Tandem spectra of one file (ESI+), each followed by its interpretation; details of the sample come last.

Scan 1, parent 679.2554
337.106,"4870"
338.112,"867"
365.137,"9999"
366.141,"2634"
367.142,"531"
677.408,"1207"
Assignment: Tentative formulas, best first: C40H39O10+, score 0.13. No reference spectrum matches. Elutes at 594 s.

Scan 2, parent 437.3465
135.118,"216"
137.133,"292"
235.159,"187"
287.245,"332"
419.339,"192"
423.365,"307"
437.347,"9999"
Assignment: Composition C30H45O2+; not identified further. This scan alone may not settle the call. Elutes at 532 s.

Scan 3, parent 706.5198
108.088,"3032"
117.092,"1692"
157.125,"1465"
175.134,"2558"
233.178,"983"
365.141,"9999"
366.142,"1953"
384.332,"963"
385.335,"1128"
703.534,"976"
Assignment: Ion formula probably C41H73NO6P+. Another ion of the same compound would help confirm this. Elutes at 548 s.

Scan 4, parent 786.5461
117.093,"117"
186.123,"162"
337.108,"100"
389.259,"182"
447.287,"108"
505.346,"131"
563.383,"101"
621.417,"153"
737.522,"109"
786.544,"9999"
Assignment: A weak lead: PC O-36:6, C44H78NO7P, [M+Na]+. Another ion of the same compound would help confirm this. Elutes at 573 s.
Annotated peaks: 117.093: C6H13O2+ | 786.544: C44H78NNaO7P+ precursor

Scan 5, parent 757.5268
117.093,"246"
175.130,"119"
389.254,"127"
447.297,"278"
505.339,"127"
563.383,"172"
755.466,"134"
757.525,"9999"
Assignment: Ion formula probably C42H75N2NaO6P+. Another ion of the same compound would help confirm this. Elutes at 560 s.

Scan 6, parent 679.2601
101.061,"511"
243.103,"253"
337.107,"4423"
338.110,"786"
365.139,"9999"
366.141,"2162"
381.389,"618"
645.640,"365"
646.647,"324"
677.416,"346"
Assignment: Tentative formulas, best first: C33H43O15+, score 0.32. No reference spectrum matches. Elutes at 555 s.

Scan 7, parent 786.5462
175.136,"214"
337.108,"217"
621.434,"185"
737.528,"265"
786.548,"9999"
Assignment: Ion formula probably C44H78NNaO7P+. Another ion of the same compound would help confirm this. Elutes at 571 s.

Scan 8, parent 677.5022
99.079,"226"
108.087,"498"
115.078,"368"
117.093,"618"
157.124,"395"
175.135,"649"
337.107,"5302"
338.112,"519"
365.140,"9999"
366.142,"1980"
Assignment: Ion formula probably C37H70N2NaO7+. This scan alone may not settle the call. Elutes at 538 s.

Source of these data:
Sample origin: Homo sapiens
Acquired on: maXis
Preparation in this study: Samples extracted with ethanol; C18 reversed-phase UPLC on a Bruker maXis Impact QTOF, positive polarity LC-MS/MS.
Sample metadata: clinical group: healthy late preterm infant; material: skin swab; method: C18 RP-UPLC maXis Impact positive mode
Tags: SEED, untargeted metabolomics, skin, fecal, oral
